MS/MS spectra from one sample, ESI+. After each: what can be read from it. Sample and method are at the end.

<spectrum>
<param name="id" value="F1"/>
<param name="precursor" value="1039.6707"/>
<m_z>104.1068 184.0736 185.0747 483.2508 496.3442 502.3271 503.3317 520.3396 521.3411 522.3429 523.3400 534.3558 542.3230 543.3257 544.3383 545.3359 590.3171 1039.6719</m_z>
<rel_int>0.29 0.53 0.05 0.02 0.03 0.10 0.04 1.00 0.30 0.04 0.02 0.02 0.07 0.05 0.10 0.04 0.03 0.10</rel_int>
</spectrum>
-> Ion formula probably C52H101N2O14P2+. Some main peaks are unassigned, so the spectrum may be mixed. RT 3.4 min.

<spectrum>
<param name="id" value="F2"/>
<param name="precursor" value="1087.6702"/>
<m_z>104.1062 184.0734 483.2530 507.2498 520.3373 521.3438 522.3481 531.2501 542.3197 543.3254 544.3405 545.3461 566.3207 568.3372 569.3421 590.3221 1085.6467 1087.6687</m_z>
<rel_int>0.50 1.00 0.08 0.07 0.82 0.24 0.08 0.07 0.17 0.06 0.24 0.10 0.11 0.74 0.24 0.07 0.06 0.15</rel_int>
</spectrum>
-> Ion formula probably C56H101N2O14P2+. Another ion of the same compound would help confirm this. Some main peaks are unassigned, so the spectrum may be mixed. RT 3.4 min.

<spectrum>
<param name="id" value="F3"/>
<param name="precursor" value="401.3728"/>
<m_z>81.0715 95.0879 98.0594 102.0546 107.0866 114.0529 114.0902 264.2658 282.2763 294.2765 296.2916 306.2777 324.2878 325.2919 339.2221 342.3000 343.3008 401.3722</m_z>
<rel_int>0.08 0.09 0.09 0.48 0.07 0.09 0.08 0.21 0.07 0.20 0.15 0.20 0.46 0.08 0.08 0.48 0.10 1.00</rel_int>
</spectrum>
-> Precursor loses C3H9N to 342.3000. By mass alone: 102.0546 C4H8NO2+. Formula candidates: C23H49N2O3+ (score 0.44, explains 45%). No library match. RT 3.4 min.

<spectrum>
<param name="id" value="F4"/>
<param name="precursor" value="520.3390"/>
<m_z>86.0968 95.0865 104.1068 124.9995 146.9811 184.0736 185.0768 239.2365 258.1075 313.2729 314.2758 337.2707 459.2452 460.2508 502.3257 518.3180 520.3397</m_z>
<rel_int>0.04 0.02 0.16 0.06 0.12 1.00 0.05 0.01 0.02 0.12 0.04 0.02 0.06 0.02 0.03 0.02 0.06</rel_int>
<ann>"" "" "C5H14NO+" "C2H6O4P+" "" "C5H15NO4P+" "" "" "" "C19H37O3+" "" "" "" "" "" "" "C26H51NO7P+ precursor"</ann>
</spectrum>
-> Tentatively the lipid LPC 18:2 (C26H50NO7P, [M+H]+). RT 3.5 min.

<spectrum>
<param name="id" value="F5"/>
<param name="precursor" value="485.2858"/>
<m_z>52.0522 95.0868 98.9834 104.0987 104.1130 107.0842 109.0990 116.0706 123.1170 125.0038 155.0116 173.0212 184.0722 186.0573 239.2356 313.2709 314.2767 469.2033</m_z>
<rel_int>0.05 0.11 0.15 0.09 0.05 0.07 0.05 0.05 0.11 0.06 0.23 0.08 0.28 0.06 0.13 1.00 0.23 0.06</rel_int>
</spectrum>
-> The ion is C22H46O9P+. RT 3.5 min.

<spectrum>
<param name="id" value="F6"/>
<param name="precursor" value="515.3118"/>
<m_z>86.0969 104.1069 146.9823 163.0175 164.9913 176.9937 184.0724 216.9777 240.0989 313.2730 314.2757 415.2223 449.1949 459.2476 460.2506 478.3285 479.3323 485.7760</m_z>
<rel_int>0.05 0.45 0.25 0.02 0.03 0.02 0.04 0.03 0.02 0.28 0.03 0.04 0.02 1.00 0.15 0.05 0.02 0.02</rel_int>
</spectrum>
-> Precursor loses C4H8 to 459.2476. By mass alone: 104.1069 C5H14NO+, 86.0969 C5H12N+. No confident formula. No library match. RT 3.6 min.

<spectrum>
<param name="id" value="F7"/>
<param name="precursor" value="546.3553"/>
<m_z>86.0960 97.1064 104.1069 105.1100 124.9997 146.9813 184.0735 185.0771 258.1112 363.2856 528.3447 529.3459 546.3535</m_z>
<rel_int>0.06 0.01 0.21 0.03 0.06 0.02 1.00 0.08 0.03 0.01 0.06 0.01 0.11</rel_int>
<ann>"C5H12N+" "" "C5H14NO+" "" "C2H6O4P+" "" "C5H15NO4P+" "" "" "" "C28H51NO6P+ (H2O lost)" "" "C28H53NO7P+ precursor"</ann>
</spectrum>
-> Likely the lipid LPC 20:3 (C28H52NO7P, [M+H]+). RT 3.6 min.

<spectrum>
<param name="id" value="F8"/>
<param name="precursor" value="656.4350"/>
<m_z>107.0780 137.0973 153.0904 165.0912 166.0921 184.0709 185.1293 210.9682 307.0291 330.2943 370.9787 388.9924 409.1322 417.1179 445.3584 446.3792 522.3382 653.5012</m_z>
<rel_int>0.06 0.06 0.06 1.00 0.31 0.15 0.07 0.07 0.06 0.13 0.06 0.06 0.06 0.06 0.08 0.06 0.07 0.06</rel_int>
<ann>"" "" "C9H13O2+" "C10H13O2+" "" "" "" "" "" "" "" "" "" "" "" "C32H48N+" "" ""</ann>
</spectrum>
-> Ion formula probably C35H62NO10+. RT 3.7 min.

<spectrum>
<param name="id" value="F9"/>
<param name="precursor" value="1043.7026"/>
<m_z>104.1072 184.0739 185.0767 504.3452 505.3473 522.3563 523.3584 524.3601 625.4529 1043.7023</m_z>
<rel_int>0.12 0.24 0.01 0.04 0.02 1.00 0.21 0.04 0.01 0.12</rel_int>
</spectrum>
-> The ion is C52H105N2O14P2+. Some main peaks are unassigned, so the spectrum may be mixed. RT 3.8 min.

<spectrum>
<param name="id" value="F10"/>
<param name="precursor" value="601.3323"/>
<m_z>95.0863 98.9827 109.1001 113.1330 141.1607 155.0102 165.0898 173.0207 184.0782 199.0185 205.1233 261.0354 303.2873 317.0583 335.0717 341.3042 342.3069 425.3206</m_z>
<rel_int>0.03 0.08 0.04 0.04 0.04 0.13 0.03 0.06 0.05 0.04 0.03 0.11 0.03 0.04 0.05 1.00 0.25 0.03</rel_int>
<ann>"" "" "" "C8H17+" "" "C3H8O5P+" "" "C3H10O6P+" "" "" "" "C6H14O9P+" "" "" "C9H20O11P+" "C21H41O3+" "" ""</ann>
</spectrum>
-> Likely the lipid LPI 18:0 (C27H53O12P, [M+H]+). RT 3.8 min.

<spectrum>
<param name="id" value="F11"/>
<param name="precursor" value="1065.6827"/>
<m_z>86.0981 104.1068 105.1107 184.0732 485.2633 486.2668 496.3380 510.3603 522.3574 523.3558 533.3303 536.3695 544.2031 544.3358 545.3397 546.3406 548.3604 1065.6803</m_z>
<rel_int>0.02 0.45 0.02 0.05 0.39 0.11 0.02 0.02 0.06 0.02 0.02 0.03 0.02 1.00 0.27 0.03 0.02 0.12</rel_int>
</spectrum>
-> The ion is C52H104N2NaO14P2+. Some main peaks are unassigned, so the spectrum may be mixed. RT 3.9 min.

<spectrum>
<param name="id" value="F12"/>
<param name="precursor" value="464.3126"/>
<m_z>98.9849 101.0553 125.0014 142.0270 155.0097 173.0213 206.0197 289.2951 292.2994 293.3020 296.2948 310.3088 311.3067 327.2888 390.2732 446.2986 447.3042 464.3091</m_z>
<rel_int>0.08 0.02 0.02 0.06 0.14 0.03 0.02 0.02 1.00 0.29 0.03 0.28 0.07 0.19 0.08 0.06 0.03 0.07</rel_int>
<ann>"H4O4P+" "" "" "C2H9NO4P+" "C3H8O5P+" "" "" "" "C20H38N+ (C3H9O6P lost)" "" "" "C20H40NO+ (C3H7O5P lost)" "" "C20H39O3+ (C3H8NO3P lost)" "" "" "" "C23H47NO6P+ precursor"</ann>
</spectrum>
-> Tentatively the lipid LPE O-18:2 (C23H46NO6P, [M+H]+). RT 3.9 min.

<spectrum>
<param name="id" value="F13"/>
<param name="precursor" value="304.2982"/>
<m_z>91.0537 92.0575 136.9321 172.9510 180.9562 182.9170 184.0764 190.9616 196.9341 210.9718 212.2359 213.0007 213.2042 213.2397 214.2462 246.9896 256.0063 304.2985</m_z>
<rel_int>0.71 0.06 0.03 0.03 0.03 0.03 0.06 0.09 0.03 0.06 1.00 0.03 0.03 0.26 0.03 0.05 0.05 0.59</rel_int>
<ann>"C7H7+" "" "" "" "" "" "" "" "" "" "C14H30N+ (C7H8 lost)" "" "" "" "" "" "" "C21H38N+ precursor"</ann>
</spectrum>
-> The ion is C21H38N+. Class: Benzene and substituted derivatives. This scan alone may not settle the call. RT 4.0 min.

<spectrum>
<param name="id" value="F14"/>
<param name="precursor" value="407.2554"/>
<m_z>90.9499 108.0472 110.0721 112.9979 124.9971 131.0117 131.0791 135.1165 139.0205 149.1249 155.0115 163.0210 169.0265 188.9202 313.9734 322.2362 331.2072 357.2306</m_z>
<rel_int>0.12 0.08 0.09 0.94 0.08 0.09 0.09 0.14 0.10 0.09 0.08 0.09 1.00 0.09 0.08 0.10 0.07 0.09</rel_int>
<ann>"" "" "" "" "" "" "" "C10H15+" "" "" "" "" "C4H10O5P+" "" "" "" "" ""</ann>
</spectrum>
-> Likely formula C20H39O6P ([M+H]+, ion C20H40O6P+). This scan alone may not settle the call. RT 4.0 min.
Ranked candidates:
CCCCCCCCCCCCCCCC(=O)OCC1COP(=O)(OC)O1 as [M+H]+ (in silico) 0.11
CCCCCCCCCCCCCCCC(=O)OCC(O)COP(=O)(O)OC as [M+H-H2O]+ 0.06
other 0.83

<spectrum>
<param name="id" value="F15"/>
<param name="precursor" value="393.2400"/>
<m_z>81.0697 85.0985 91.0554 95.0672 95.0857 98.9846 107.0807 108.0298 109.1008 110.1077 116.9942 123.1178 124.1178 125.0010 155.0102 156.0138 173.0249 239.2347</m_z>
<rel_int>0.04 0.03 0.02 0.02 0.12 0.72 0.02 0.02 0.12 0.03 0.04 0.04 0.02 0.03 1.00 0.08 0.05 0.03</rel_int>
<ann>"" "" "" "" "C7H11+" "H4O4P+" "" "" "C8H13+" "" "" "" "" "" "C3H8O5P+" "" "" ""</ann>
</spectrum>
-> The ion is C19H38O6P+. Class: Glycerophospholipids. RT 4.1 min.

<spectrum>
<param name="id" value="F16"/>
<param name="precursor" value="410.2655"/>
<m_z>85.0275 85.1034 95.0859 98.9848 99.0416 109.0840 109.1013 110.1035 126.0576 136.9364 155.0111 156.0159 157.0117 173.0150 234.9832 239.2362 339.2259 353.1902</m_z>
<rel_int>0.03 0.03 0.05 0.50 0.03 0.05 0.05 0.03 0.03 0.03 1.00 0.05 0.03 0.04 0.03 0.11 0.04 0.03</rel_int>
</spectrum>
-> Ion formula probably C19H41NO6P+. This scan alone may not settle the call. RT 4.1 min.

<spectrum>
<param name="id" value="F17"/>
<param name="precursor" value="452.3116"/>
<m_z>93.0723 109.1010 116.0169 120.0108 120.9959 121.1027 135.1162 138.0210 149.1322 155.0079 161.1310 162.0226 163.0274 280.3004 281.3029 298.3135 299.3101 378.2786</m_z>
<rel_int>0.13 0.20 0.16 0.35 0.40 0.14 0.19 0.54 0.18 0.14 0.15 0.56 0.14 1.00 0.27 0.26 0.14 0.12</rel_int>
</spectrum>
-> The ion is C22H47NO6P+. This scan alone may not settle the call. RT 4.1 min.

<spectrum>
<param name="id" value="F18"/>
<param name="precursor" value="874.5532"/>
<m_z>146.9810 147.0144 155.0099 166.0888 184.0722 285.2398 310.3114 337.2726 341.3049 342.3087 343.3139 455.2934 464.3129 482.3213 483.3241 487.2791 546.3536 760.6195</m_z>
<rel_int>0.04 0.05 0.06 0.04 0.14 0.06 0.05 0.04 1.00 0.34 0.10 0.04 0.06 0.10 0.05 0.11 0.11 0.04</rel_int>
<ann>"" "" "C3H8O5P+" "" "C5H15NO4P+" "" "C20H40NO+" "C21H37O3+" "C21H41O3+" "" "" "" "" "C23H49NO7P+" "" "" "C28H53NO7P+" ""</ann>
</spectrum>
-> Ion formula probably C42H86NO13P2+. RT 4.2 min.
Ranked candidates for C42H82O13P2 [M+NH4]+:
CCCCCCCCC=CCCCCCCCC(=O)OCC(COP(=O)(O)OCC(O)COP(=O)(O)O)OC(=O)CCCCCCCCCCCCCCCCC 0.15
CCCCCCC=CCCCCCCCCCC(=O)OC(COC(=O)CCCCCCCCCCCCCCCCC)COP(=O)(O)OCC(O)COP(=O)(O)O 0.10
CCCCCCC=CCCCCCCCCCC(=O)OCC(COP(=O)(O)OCC(O)COP(=O)(O)O)OC(=O)CCCCCCCCCCCCCCCCC 0.09
CCCCCCCCCCCC=CCCCCC(=O)OCC(COP(=O)(O)OCC(O)COP(=O)(O)O)OC(=O)CCCCCCCCCCCCCCCCC 0.07
CCCCCCCCC=CCCCCCCCC(=O)OC(COC(=O)CCCCCCCCCCCCCCCCC)COP(=O)(O)OCC(O)COP(=O)(O)O 0.07
other 0.52

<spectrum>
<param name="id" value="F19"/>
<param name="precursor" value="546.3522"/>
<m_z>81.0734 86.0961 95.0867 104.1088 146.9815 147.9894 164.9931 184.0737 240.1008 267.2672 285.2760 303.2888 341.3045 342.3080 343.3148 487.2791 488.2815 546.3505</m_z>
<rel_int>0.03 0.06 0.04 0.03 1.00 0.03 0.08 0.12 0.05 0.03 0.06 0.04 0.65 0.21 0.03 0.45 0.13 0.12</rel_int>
<ann>"" "C5H12N+" "" "" "C2H5NaO4P+" "" "" "" "" "" "" "" "C21H41O3+" "" "" "C23H45NaO7P+ (C3H9N lost)" "" "C26H54NNaO7P+ precursor"</ann>
</spectrum>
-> Likely the lipid LPC 18:0 (C26H54NO7P, [M+Na]+). RT 4.2 min.

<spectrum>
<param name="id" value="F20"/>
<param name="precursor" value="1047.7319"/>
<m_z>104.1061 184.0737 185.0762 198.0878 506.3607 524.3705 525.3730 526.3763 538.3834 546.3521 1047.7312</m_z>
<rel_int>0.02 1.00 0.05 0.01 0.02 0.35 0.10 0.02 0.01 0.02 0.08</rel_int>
<ann>"" "C5H15NO4P+" "" "" "" "" "" "" "" "" "C52H109N2O14P2+ precursor"</ann>
</spectrum>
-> Ion formula probably C52H109N2O14P2+. Class: Glycerophospholipids. RT 4.2 min.

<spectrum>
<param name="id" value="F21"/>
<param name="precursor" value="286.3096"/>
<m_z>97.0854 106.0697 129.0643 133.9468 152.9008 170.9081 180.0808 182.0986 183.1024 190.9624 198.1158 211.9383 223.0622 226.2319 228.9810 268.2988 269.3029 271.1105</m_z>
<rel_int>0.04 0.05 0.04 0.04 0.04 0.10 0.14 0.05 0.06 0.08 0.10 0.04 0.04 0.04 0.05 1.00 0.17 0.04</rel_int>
<ann>"" "" "" "" "" "" "" "" "" "" "" "" "" "" "" "C18H38N+ (H2O lost)" "" ""</ann>
</spectrum>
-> Tentatively the lipid SPB 18:0;O (C18H39NO, [M+H]+). RT 4.2 min.

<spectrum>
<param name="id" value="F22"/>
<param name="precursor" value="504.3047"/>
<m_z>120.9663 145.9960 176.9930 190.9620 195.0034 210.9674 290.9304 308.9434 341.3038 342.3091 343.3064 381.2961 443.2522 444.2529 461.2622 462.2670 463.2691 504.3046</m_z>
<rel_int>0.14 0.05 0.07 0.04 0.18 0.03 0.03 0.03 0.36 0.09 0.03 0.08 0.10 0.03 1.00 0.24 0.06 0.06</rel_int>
<ann>"" "" "" "" "C3H9NaO6P+" "" "" "" "C21H41O3+ (C2H7NNaO4P lost)" "" "" "C21H42NaO4+ (C2H6NO3P lost)" "C21H41NaO6P+ (C2H7NO lost)" "" "C21H43NaO7P+ (C2H5N lost)" "" "" "C23H48NNaO7P+ precursor"</ann>
</spectrum>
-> Likely the lipid LPE 18:0 (C23H48NO7P, [M+Na]+). This scan alone may not settle the call. RT 4.3 min.

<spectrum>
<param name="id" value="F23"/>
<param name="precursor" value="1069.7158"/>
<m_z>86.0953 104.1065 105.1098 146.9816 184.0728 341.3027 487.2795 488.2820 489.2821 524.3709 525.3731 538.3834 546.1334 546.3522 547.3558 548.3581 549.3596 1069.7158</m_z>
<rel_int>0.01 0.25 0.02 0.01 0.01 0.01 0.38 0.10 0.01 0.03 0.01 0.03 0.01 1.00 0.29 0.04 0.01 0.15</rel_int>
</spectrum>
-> The ion is C52H108N2NaO14P2+. Some main peaks are unassigned, so the spectrum may be mixed. RT 4.3 min.

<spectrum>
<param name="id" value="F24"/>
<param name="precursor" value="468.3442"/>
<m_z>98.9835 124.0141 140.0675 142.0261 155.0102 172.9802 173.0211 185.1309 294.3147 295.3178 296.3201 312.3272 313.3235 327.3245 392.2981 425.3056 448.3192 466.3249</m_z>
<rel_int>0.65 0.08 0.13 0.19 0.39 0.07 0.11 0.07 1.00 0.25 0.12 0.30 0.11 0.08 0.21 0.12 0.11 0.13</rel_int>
<ann>"H4O4P+" "" "" "C2H9NO4P+" "C3H8O5P+" "" "C3H10O6P+" "" "C20H40N+ (C3H11O6P lost)" "" "" "C20H42NO+ (C3H9O5P lost)" "" "C21H43O2+ (C2H8NO4P lost)" "" "" "" ""</ann>
</spectrum>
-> Tentatively the lipid LPE O-18:0 (C23H50NO6P, [M+H]+). RT 4.4 min.

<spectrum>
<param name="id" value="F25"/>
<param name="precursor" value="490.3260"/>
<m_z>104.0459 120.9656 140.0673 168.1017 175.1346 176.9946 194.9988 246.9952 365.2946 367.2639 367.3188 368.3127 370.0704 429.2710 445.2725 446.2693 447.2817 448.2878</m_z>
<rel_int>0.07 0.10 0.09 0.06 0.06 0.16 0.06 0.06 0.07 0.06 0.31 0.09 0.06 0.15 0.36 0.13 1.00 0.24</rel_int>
<ann>"" "" "C5H11NNaO2+" "C9H14NO2+" "" "" "" "" "" "" "C21H44NaO3+ (C2H6NO3P lost)" "C20H43NNaO3+ (C3H7O3P lost)" "" "C21H43NaO5P+ (C2H7NO lost)" "" "" "C21H45NaO6P+ (C2H5N lost)" ""</ann>
</spectrum>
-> Likely the lipid LPE O-18:0 (C23H50NO6P, [M+Na]+). Another ion of the same compound would help confirm this. RT 4.4 min.

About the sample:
Organism: Mus musculus
Instrument: impact
Genotype: ApoE knockout
Material: feces
Data set: ApoE-Knockout Mice Hypoxia Antibiotics
